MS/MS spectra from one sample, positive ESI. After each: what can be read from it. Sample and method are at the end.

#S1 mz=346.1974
86.097[1000](C5H12N+) 186.112[697](C9H16NO3+) 185.164[609](C10H21N2O+) 72.081[206](C4H10N+) 233.114[139](C9H17N2O5+) 247.131[121](C13H17N3O2+•)
295.166[117] 150.091[111](C9H12NO+) 168.101[108](C9H14NO2+) 187.117[104] 139.039[103](C7H7O3+) 116.071[94](C5H10NO2+)
204.124[89] 87.100[83] 171.065[72](C8H11O4+) 293.150[62](C15H21N2O4+ loss of 2 H2O + NH3) 213.158[57] 156.136[45]
152.104[44] 132.102[44](C6H14NO2+) 201.125[43] 203.140[42](C9H19N2O3+)
Interpretation: Tentatively Leu-Asp-Val, CC(C)CC(N)C(=O)NC(CC(=O)O)C(=O)NC(C(=O)O)C(C)C or a related isomer (C15H27N3O6, [M+H]+). Elutes at 0.6 min.

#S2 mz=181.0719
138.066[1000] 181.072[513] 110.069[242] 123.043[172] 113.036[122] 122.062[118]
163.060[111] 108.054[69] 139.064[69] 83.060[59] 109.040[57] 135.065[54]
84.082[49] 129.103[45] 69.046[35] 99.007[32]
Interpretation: Losses from the precursor: HNCO to 138.066. Tentative formulas, best first: C7H9N4O2+ 0.69. If right, neutral C7H8N4O2, [M+H]+. If C7H9N4O2+: fragments: 138.066 C6H8N3O+, 109.040 C5H5N2O+, 83.060 C4H7N2+. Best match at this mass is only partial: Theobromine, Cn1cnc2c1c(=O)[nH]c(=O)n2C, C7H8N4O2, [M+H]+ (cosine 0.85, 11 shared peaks). Elutes at 0.7 min.

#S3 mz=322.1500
150.091[1000](C9H12NO+) 258.132[516](C12H20NO5+ loss of CH2O2 + H2O) 196.098[472](C10H14NO3+) 116.070[259](C5H10NO2+) 286.128[237](C13H20NO6+ loss of 2 H2O) 224.128[199](C12H18NO3+ loss of CH6O5)
304.141[169] 222.113[166](C12H16NO3+) 240.125[151] 165.053[146] 151.095[116] 114.091[100](C6H12NO+)
276.143[95](C12H22NO6+ loss of CH2O2) 284.113[91] 128.107[84](C7H14NO+) 124.075[82](C7H10NO+) 268.118[80](C13H18NO5+ loss of 3 H2O) 259.134[76]
97.029[75](C5H5O2+) 149.023[72](C8H5O3+) 127.040[72](C6H7O3+) 184.098[67]
Interpretation: C13H24NO8+; most likely C13H23NO8 as [M+H]+. No structure assigned. This scan alone may not settle the call. Elutes at 0.7 min.

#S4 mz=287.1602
84.082[1000](C5H10N+) 213.123[936](C10H17N2O3+ loss of C3H6O2) 195.113[676](C10H15N2O2+ loss of C3H8O3) 254.138[451] 198.113[373](C10H16NO3+ loss of C3H7NO2) 168.101[238](C9H14NO2+)
170.081[196](C8H12NO3+) 142.049[166](C6H8NO3+) 116.069[149] 128.069[144](C6H10NO2+) 287.162[140](precursor) 140.070[133](C7H10NO2+)
226.107[128](C11H16NO4+ loss of C2H7NO) 86.098[126] 114.056[117](C5H8NO2+) 156.101[116](C8H14NO2+) 272.149[114] 196.115[105]
143.119[104](C7H15N2O+) 146.061[97](C9H8NO+) 214.127[93] 72.082[84](C4H10N+)
Interpretation: Tentative composition C13H23N2O5+. Elutes at 0.8 min.

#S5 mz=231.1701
86.097[1000](C5H12N+) 116.070[357](C5H10NO2+) 70.066[117] 72.082[87] 134.079[87] 87.099[57]
69.071[42] 99.042[34] 149.012[31] 123.026[30] 85.027[30] 140.015[24]
117.073[22]
Interpretation: C11H23N2O3+; most likely C11H22N2O3 as [M+H]+. No structure assigned. This scan alone may not settle the call. Elutes at 0.8 min.

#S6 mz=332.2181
86.097[1000](C5H12N+) 185.164[737](C10H21N2O+) 149.059[383](C9H9O2+) 163.039[353](C9H7O3+) 171.066[224](C8H11O4+) 219.133[164](C9H19N2O4+)
120.066[155](C4H10NO3+) 72.081[139](C4H10N+) 298.129[134] 201.124[104](C9H17N2O3+) 158.080[103] 105.033[102](C7H5O+)
213.160[99](C11H21N2O2+) 139.039[87](C7H7O3+) 186.168[70] 165.052[70] 135.045[67] 111.044[66](C6H7O2+)
150.063[60] 87.100[57] 122.060[56](C7H8NO+) 116.070[55](C5H10NO2+)
Interpretation: C15H30N3O5+; most likely C15H29N3O5 as [M+H]+. No structure assigned. Elutes at 0.8 min.
Possible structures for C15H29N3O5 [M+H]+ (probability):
- Leu-Val-Thr, CC(C)CC(N)C(=O)NC(C(=O)NC(C(=O)O)C(C)O)C(C)C (30%)
- Leu-Ser-Ile, CCC(C)C(NC(=O)C(CO)NC(=O)C(N)CC(C)C)C(=O)O (5%)
- Ile-Val-Thr, CCC(C)C(N)C(=O)NC(C(=O)NC(C(=O)O)C(C)O)C(C)C (5%)
- other (60%)

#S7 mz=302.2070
245.127[1000] 217.133[626](C13H17N2O+ loss of CH11NO3) 86.096[500](C5H12N+) 159.113[226](C7H15N2O2+) 200.107[205] 185.165[183](C10H21N2O+)
72.081[172](C4H10N+) 120.081[158](C8H10N+) 98.061[157](C5H8NO+) 175.087[125] 189.123[106](C8H17N2O3+) 287.150[85]
246.130[83] 172.112[82](C12H14N+) 183.114[61](C9H15N2O2+) 218.135[59] 91.054[49](C7H7+) 167.117[49](C9H15N2O+)
114.090[48] 137.059[43](C8H9O2+) 168.063[34] 84.045[33]
Interpretation: Tentative composition C14H28N3O4+. Elutes at 0.9 min.

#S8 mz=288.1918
143.117[1000](C7H15N2O+) 72.081[418](C4H10N+) 158.119[129] 171.114[123] 152.071[98](C8H10NO2+) 140.048[88]
144.120[83] 116.070[80](C5H10NO2+) 134.061[78](C8H8NO+) 217.154[62](C10H21N2O3+ loss of C3H5NO) 84.081[56](C5H10N+) 127.038[43]
167.072[38] 167.033[38] 118.086[35] 86.097[35] 123.044[34] 85.030[33]
135.045[33] 146.050[33] 149.097[32] 231.064[31]
Interpretation: Tentatively Ala-Val-Val, CC(N)C(=O)NC(C(=O)NC(C(=O)O)C(C)C)C(C)C or a related isomer (C13H25N3O4, [M+H]+). Elutes at 1.0 min.
Possible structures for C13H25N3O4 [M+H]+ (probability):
- Ala-Val-Val, CC(N)C(=O)NC(C(=O)NC(C(=O)O)C(C)C)C(C)C (59%)
- other (41%)

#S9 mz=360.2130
86.096[1000](C5H12N+) 199.180[449](C11H23N2O+) 116.070[166](C5H10NO2+) 173.128[163](C8H17N2O2+) 247.127[156] 200.128[144](C10H18NO3+)
158.084[86] 181.051[68] 137.061[63] 227.101[63](C10H15N2O4+) 215.136[57] 120.080[53](C8H10N+)
84.045[41](C4H6NO+) 102.055[39] 87.100[38] 182.118[38] 190.048[37] 251.045[34]
309.181[31] 218.140[30] 69.071[29] 128.107[29]
Interpretation: Tentative composition C16H30N3O6+. Elutes at 1.1 min.
Possible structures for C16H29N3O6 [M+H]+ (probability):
- Leu-Leu-Asp, CC(C)CC(N)C(=O)NC(CC(C)C)C(=O)NC(CC(=O)O)C(=O)O (14%)
- Leu-Asp-Leu, CC(C)CC(N)C(=O)NC(CC(=O)O)C(=O)NC(CC(C)C)C(=O)O (10%)
- Ile-Ile-Asp, CCC(C)C(N)C(=O)NC(C(=O)NC(CC(=O)O)C(=O)O)C(C)CC (8%)
- Leu-Ile-Asp, CCC(C)C(NC(=O)C(N)CC(C)C)C(=O)NC(CC(=O)O)C(=O)O (7%)
- Ile-Leu-Asp, CCC(C)C(N)C(=O)NC(CC(C)C)C(=O)NC(CC(=O)O)C(=O)O (5%)
- other (56%)

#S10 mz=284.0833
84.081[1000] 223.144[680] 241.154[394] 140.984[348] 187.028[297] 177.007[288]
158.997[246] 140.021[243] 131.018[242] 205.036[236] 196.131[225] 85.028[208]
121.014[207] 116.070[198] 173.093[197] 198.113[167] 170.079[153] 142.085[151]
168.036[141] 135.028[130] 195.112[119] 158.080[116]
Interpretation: By mass alone: 116.070 C5H10NO2+, 85.028 C4H5O2+, 84.081 C5H10N+. Often a marker: 84.081 (lysine or pipecolate immonium); isomers are possible. No confident formula. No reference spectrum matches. Elutes at 1.2 min.

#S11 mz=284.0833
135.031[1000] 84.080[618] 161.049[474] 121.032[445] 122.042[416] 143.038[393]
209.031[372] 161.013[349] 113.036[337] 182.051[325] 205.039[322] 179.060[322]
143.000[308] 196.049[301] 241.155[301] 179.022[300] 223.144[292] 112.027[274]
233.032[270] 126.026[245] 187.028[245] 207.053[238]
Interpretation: Reads as calcium adduct ion (CaC8H22NO5S+). Elutes at 1.3 min.

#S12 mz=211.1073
122.024[1000](C6H4NO2+ loss of C4H11NO) 152.033[288] 122.096[196](C8H12N+ loss of C2H3NO3) 120.079[138] 148.077[125] 137.060[92](C8H9O2+ loss of C2H6N2O)
123.025[82] 166.087[81] 86.097[75](C5H12N+) 96.043[71] 105.029[63](C2H5N2O3+) 84.081[58](C5H10N+)
149.014[54]
Interpretation: C10H15N2O3+; most likely C10H14N2O3 as [M+H]+. No structure assigned. Elutes at 1.3 min.

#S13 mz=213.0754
140.047[1000](C7H8O3+•) 125.024[278](C6H5O3+ loss of C4H8O2) 107.049[246](C7H7O+) 167.069[229] 135.043[156](C8H7O2+ loss of C2H6O3) 123.043[136]
163.040[120] 105.044[64] 145.039[64] 141.048[58] 151.039[53](C8H7O3+ loss of C2H6O2) 152.047[53]
108.050[51] 122.035[51] 95.050[42](C6H7O+) 137.077[41] 77.037[38] 91.058[37]
106.046[36] 79.055[36] 120.018[35] 92.059[35]
Interpretation: Ion formula C10H13O5+; adduct and structure open. This scan alone may not settle the call. Elutes at 1.5 min.

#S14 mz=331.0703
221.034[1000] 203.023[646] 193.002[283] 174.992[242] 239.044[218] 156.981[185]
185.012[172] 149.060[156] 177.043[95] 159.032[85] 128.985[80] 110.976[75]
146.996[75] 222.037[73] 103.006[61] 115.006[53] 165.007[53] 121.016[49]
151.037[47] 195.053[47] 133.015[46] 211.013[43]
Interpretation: Reads as calcium adduct ion (CaC12H19O8+). Elutes at 1.6 min.

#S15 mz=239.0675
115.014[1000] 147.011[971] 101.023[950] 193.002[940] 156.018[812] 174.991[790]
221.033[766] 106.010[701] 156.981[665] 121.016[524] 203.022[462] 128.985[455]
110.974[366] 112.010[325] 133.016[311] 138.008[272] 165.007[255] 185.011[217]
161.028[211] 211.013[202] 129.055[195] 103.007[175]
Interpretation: By mass alone: 129.055 C6H9O3+, 101.023 C4H5O3+. No confident formula. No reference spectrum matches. Elutes at 1.6 min.

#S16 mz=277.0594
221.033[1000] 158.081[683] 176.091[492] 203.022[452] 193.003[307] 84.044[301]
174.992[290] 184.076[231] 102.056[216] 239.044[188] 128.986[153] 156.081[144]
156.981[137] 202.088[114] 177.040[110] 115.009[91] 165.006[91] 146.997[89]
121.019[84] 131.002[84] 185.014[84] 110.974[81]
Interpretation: By mass alone: 158.081 C7H12NO3+, 102.056 C4H8NO2+, 84.044 C4H6NO+. Often a marker: 84.044 (glutamate or glutamine fragment); isomers are possible. No confident formula. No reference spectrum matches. Elutes at 1.6 min.

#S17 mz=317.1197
169.046[1000](C6H10NaO4+) 165.055[287](C9H9O3+) 317.120[225](precursor) 149.061[209] 147.043[123](C9H7O2+) 123.043[105]
203.052[91](C6H12NaO6+) 155.068[86](C6H12NaO3+) 185.044[67] 105.034[66](C7H5O+) 170.050[55] 221.033[53]
151.016[49] 216.124[36] 119.049[34] 159.064[34] 203.024[31] 179.068[29]
153.056[28] 173.126[28] 144.103[28] 207.065[27]
Interpretation: Tentative composition C12H22NaO8+. This spectrum alone may not be enough to confirm it. Elutes at 1.6 min.

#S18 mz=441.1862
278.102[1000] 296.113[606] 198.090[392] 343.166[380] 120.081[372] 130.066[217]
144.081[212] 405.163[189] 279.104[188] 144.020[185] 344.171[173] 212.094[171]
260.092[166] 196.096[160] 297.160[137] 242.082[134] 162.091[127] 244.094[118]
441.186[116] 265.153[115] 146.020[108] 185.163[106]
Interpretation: Losses from the precursor: 2 H2O to 405.163, C6H8O6 to 265.153. By mass alone: 144.081 C10H10N+, 120.081 C8H10N+. Often a marker: 120.081 (phenylalanine immonium); isomers are possible. No confident formula. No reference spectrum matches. Elutes at 1.8 min.

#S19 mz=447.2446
201.123[1000](C9H17N2O3+) 229.117[201](C10H17N2O4+) 202.125[150] 219.133[85](C9H19N2O4+) 156.102[76](C8H14NO2+) 244.116[68]
86.096[51](C5H12N+) 141.101[50](C7H13N2O+) 230.109[42] 183.115[39] 72.080[38] 120.065[34]
353.172[31] 272.151[30] 262.127[30] 187.113[28] 212.089[26] 150.089[24]
186.105[24] 204.120[23] 397.160[22] 249.164[22]
Interpretation: Tentatively Asp-Leu-Leu-Ser, CC(C)CC(NC(=O)C(N)CC(=O)O)C(=O)NC(CC(C)C)C(=O)NC(CO)C(=O)O or a related isomer (C19H34N4O8, [M+H]+). Likely class: Polypeptides. Elutes at 1.8 min.

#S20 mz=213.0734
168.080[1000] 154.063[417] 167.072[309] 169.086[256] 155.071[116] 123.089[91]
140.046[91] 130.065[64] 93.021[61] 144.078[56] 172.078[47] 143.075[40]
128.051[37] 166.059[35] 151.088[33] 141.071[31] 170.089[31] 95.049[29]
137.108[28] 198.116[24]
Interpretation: No confident formula. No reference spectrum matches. Elutes at 2.0 min.

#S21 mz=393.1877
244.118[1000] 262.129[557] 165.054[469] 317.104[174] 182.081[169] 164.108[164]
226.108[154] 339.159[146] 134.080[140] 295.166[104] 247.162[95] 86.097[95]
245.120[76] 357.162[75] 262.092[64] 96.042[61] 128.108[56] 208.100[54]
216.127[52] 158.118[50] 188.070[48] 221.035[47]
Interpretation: By mass alone: 164.108 C10H14NO+, 128.108 C7H14NO+, 86.097 C5H12N+. No confident formula. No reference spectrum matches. Elutes at 2.1 min.

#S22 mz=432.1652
165.055[1000](C9H9O3+) 317.103[419](C17H17O6+) 123.044[130](C7H7O2+) 166.056[81] 147.044[80](C9H7O2+) 207.065[72](C11H11O4+)
318.105[66] 153.055[48](C8H9O3+) 195.064[39] 299.091[17] 167.058[16] 319.102[14]
148.047[13] 177.056[13] 233.155[11] 179.063[10]
Interpretation: Tentative composition C22H26NO8+. Elutes at 2.2 min.

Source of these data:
Source given for the study: food metagenome
MS platform: maXis
Food category: beverage_alcoholic
Extract: ethanol-water (9:1)
Method: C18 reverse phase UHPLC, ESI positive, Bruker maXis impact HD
Material: beverage
Setting: liquid
Dataset: GFOP - Food - Beverage - Data set 1
Tags: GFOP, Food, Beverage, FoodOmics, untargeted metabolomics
